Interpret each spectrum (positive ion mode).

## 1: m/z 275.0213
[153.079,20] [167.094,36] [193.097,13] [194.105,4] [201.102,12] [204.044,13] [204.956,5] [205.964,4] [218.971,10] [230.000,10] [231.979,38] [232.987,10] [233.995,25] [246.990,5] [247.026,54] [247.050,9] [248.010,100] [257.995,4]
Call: Mass differences fit HCN to 248.010, CO to 247.026. Ranked ion formulas (unconfirmed): C13H8ClN2O3+, score 0.32. Retention time: 54.5 min.

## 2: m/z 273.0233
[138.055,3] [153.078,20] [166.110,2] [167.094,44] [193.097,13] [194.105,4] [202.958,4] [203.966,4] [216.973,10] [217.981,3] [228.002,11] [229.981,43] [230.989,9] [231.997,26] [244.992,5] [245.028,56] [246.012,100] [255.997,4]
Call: Mass differences fit HCN to 246.012, CO to 245.028, CH3NO to 228.002. Ranked ion formulas (unconfirmed): C10H14BrN2O2+, score 0.45. Retention time: 55.3 min.

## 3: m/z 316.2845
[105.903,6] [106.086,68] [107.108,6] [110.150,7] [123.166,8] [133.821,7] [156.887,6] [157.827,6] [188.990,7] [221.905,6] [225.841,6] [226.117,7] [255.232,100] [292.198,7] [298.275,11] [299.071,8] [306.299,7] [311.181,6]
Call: Ion C18H38NO3+, likely [M+H]+ of C18H37NO3; structure open. Confidence 0.82. Retention time: 56.0 min.
Chance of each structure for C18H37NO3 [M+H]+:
46% N,N-bis(2-hydroxyethyl)tetradecanamide, CCCCCCCCCCCCCC(=O)N(CCO)CCO
3% N-hydroxy-N-(2-hydroxyethyl)hexadecanamide, CCCCCCCCCCCCCCCC(=O)N(O)CCO
51% other
Peaks:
106.086: C4H12NO2+
255.232: C16H31O2+ loss of C2H7NO
298.275: C18H36NO2+ loss of H2O

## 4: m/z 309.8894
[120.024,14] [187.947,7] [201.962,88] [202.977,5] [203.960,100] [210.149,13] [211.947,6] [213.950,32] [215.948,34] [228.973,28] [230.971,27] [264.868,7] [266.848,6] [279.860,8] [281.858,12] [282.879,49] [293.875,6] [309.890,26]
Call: Reads as inorganic or metal-containing ion. Confidence 0.80. Retention time: 58.2 min.

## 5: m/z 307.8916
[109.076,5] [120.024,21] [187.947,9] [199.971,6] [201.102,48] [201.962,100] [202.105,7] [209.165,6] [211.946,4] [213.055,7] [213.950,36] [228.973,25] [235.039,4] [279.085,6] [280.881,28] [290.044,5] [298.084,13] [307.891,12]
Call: Ion formula probably C8H8Br2NO2+. Confidence 0.57. Retention time: 58.3 min.
Peaks:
199.971: C7H7BrNO+
201.962: C7H7BrO2+•
213.950: C7H5BrNO2+ loss of CH3Br
228.973: C8H8BrNO2+•
280.881: C7H7Br2O2+ loss of HCN
307.891: C8H8Br2NO2+ (precursor)

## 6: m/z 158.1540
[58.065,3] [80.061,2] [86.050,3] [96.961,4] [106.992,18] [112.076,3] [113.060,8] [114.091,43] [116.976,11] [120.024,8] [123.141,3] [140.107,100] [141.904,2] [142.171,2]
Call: Ion C9H20NO+, likely [M+H]+ of C9H19NO; structure open. Much of the strong signal is not assigned to this ion. Retention time: 58.5 min.

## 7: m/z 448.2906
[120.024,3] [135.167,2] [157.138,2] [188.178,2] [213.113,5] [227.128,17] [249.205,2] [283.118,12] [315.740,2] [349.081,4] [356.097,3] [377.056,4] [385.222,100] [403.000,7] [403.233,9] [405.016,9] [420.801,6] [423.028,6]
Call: Ranked ion formulas (unconfirmed): C22H42NO8+, score 0.29. Retention time: 58.7 min.

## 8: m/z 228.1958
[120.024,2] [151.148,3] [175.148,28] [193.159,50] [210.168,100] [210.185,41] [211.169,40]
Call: Ion formula C13H26NO2+; adduct and structure open. Confidence 1.00. Retention time: 58.7 min.
Chance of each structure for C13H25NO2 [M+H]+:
20% 13-aminotridec-8-enoic acid, NCCCCC=CCCCCCCC(=O)O
80% other
Peaks:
175.148: C13H19+ loss of 2 H2O + NH3
193.159: C13H21O+ loss of H2O + NH3
210.185: C13H24NO+ loss of H2O

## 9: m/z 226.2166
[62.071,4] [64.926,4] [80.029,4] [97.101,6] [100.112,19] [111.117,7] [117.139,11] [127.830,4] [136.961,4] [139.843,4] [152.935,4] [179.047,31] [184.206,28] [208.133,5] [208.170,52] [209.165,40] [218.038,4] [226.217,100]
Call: Ion formula probably C14H28NO+. This spectrum alone may not be enough to confirm it. Retention time: 58.9 min.

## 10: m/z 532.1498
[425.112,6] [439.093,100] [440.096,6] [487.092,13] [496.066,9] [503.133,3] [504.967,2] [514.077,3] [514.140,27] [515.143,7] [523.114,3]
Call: Ion C31H22N3O6+, likely [M+H]+ of C31H21N3O6; structure open. Confidence 0.71. Retention time: 59.0 min.
Chance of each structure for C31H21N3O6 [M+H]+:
15% O=C(O)c1ccccc1C(=O)c1ccc(O)c(N=Nc2c(O)c(C(=O)Nc3ccccc3)cc3ccccc23)c1
85% other
Peaks:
425.112: C25H17N2O5+
439.093: C25H15N2O6+ loss of C6H7N
487.092: C29H15N2O6+ loss of C2H7N
514.140: C31H20N3O5+ loss of H2O

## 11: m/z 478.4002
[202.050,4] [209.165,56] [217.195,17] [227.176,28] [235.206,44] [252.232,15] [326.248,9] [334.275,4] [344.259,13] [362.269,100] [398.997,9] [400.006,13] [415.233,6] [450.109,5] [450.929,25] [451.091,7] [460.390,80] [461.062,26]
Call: Ion formula probably C28H52N3O3+. Confidence 0.84. Retention time: 59.3 min.
Peaks:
209.165: C12H21N2O+
217.195: C16H25+
227.176: C12H23N2O2+
235.206: C16H27O+
252.232: C16H30NO+
334.275: C21H36NO2+
362.269: C22H36NO3+
460.390: C28H50N3O2+ loss of H2O

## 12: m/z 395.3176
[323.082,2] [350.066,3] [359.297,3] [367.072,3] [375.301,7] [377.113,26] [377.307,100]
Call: Mass differences fit H2O to 377.307. Ranked ion formulas (unconfirmed): C24H43O4+, score 0.78. If right, neutral C24H42O4, [M+H]+. Retention time: 59.6 min.

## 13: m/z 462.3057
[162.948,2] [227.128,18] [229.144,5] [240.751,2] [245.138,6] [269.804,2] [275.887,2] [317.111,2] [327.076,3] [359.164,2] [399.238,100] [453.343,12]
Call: Ranked ion formulas (unconfirmed): C23H44NO8+, score 0.29. Retention time: 60.3 min.

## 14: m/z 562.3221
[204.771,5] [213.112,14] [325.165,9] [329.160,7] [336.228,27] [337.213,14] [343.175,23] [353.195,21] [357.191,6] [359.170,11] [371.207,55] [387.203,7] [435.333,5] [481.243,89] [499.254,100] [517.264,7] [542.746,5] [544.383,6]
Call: Ranked ion formulas (unconfirmed): C27H48NO11+, score 0.31. Retention time: 60.4 min.

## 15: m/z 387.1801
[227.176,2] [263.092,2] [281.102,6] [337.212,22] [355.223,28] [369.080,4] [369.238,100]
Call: Ion formula probably C22H27O6+. This spectrum alone may not be enough to confirm it. Much of the strong signal is not assigned to this ion. Retention time: 61.4 min.

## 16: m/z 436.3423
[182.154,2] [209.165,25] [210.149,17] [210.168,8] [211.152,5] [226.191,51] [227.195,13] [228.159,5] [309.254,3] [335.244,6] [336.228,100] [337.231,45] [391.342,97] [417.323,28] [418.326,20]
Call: Ranked ion formulas (unconfirmed): C26H46NO4+, score 0.58. If right, neutral C26H45NO4, [M+H]+. If C26H46NO4+: peaks explained: 228.159 C12H22NO3+, 210.149 C12H20NO2+. Retention time: 61.8 min.

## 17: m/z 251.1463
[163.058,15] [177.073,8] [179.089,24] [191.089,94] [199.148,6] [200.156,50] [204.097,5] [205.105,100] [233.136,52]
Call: Ion formula probably C15H23OS+. Confidence 0.87. Retention time: 62.1 min.
Peaks:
163.058: C10H11S+ loss of C5H12O
177.073: C11H13S+ loss of C4H10O
179.089: C11H15S+ loss of C4H8O
191.089: C12H15S+ loss of C3H8O
199.148: C15H19+ loss of H4OS
200.156: C15H20+•
205.105: C13H17S+ loss of C2H6O
233.136: C15H21S+ loss of H2O

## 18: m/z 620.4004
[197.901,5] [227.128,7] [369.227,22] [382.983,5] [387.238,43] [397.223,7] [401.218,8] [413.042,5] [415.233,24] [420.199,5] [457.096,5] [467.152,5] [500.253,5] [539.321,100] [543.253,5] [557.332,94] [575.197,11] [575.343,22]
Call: Mass differences fit C2H7N to 575.343. Ranked ion formulas (unconfirmed): C31H58NO11+, score 0.17. Retention time: 63.4 min.

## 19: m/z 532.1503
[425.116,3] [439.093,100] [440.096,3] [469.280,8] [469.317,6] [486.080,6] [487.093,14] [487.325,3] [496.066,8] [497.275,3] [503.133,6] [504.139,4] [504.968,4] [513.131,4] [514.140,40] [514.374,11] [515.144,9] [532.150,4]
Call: Mass differences fit H2O to 514.140, C2H7N to 487.093. Ranked ion formulas (unconfirmed): C29H21F3N3O4+, score 0.25. Retention time: 63.7 min.

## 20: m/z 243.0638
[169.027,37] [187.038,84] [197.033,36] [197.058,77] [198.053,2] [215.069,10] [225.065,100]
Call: Mass differences fit CO to 215.069, CH2O2 to 197.058. Retention time: 65.2 min.

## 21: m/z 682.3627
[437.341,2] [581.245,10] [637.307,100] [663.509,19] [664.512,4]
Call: Mass differences fit C2H7N to 637.307. Ranked ion formulas (unconfirmed): C31H56NO15+, score 0.13. Retention time: 66.7 min.

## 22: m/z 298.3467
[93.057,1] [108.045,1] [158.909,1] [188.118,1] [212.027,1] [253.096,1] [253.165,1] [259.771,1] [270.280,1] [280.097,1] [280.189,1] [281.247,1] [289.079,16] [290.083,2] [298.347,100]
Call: Ion formula probably C20H44N+. Retention time: 66.8 min.

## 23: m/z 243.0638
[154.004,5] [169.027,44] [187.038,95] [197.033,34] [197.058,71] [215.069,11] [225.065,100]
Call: Mass differences fit CO to 215.069, CH2O2 to 197.058. Retention time: 68.4 min.

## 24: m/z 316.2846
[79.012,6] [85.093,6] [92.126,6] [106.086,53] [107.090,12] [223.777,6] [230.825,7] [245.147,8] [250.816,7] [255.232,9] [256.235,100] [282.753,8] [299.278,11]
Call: Ion formula probably C18H38NO3+. Much of the strong signal is not assigned to this ion. Retention time: 68.6 min.

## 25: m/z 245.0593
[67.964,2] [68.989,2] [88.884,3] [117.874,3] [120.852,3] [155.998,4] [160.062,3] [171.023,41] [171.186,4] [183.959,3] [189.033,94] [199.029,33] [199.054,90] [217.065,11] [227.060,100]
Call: Mass differences fit CO to 217.065, CH2O2 to 199.054. Retention time: 68.8 min.

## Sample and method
Source given for the study: environmental samples
Mass spectrometer: LTQ Orbitrap Velos Pro
Study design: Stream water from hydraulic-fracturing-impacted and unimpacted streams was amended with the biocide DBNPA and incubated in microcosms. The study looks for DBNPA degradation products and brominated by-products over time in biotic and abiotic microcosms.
Microcosm type: biotic
Health: hydraulic fracturing unimpacted
Setting: East Elk stream
Treatment: DBNPA biocide
Material: stream water
Time: day 28
Data set: The impacts of the biocide 2-2-dibromo-3-nitrilopropionamide on microbial community structure and degradation potential in streams impacted by hydraulic fracturing activity
Accession: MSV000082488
